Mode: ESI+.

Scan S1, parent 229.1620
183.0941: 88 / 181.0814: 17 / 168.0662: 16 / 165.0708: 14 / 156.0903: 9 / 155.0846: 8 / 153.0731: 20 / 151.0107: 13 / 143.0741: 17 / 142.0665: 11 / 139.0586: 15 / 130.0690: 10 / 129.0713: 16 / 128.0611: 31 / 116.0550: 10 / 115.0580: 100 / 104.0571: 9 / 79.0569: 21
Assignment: Fragments with one fitting formula: 129.0713 C10H9+. No confident formula. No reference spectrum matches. Retention 1.6 min.

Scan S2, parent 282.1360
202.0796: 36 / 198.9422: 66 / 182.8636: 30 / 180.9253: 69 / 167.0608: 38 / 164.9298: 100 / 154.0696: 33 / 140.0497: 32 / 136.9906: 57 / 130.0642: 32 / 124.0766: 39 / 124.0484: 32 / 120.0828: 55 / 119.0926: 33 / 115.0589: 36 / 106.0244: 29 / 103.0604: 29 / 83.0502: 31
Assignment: Precursor loses C6H10O5 to 120.0828. Fragments with one fitting formula: 124.0766 C7H10NO+, 83.0502 C5H7O+. No confident formula. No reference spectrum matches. Retention 1.6 min.

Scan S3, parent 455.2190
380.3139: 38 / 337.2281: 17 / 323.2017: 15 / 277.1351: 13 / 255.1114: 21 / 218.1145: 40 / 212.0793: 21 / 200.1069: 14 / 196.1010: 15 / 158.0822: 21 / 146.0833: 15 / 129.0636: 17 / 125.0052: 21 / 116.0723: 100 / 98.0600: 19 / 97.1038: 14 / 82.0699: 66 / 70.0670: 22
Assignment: Fragments with one fitting formula: 158.0822 C7H12NO3+. No confident formula. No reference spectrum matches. Retention 1.7 min.

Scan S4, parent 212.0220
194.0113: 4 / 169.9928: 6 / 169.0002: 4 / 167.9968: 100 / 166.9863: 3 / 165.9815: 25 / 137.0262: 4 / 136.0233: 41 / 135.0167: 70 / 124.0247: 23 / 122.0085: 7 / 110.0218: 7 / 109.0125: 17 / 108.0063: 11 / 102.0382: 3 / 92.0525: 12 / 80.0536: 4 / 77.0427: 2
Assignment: Composition C9H10NOS2+; not identified further. A better scan would help confirm this. Retention 1.8 min.

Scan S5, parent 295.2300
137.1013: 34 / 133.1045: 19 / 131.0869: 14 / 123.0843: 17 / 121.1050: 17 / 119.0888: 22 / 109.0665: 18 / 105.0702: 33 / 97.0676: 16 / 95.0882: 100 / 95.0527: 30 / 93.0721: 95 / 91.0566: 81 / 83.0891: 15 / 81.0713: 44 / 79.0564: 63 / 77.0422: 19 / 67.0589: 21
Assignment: Ion formula probably C18H31O3+. A better scan would help confirm this. Some main peaks are unassigned, so the spectrum may be mixed. Retention 1.8 min.

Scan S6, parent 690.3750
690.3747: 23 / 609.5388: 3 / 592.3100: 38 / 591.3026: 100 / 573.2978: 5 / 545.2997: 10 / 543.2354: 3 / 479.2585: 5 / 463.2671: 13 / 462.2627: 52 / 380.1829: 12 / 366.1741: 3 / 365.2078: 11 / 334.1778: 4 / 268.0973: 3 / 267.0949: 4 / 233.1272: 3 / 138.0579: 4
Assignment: Ion C32H53N5NaO10+, likely [M+Na]+ of C32H53N5O10; structure open. Likely class: Carboxylic acids and derivatives. A better scan would help confirm this. Retention 2.0 min.
Assigned peaks: m/z 690.3747 C32H53N5NaO10+ (precursor); m/z 592.3100 C27H45N4NaO9+•; m/z 591.3026 C27H44N4NaO9+ (C5H9NO lost); m/z 573.2978 C29H41N4O8+ (C3H12NNaO2 lost); m/z 365.2078 C17H30N2NaO5+

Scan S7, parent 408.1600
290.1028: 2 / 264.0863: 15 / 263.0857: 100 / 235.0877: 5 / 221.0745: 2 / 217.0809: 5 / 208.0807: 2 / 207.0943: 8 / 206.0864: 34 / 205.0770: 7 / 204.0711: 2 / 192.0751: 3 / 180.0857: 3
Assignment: Ranked ion formulas (unconfirmed): C17H27N3NaO5S+ (94% of fragment height). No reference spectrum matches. Retention 2.1 min.

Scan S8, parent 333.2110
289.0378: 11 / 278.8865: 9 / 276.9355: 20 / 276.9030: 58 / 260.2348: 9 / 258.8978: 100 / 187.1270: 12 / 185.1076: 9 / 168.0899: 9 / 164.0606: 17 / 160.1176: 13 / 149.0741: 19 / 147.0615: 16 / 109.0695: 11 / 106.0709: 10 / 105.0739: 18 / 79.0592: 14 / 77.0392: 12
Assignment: Fragments with one fitting formula: 77.0392 C6H5+. No confident formula. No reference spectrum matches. Retention 2.9 min.

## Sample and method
MS platform: Xevo G2 Q-Tof
Preparation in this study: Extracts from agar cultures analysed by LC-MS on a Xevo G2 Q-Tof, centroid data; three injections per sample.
Run type: medium control
Medium: PDA
Title: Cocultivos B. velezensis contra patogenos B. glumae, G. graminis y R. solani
Tags: coculture
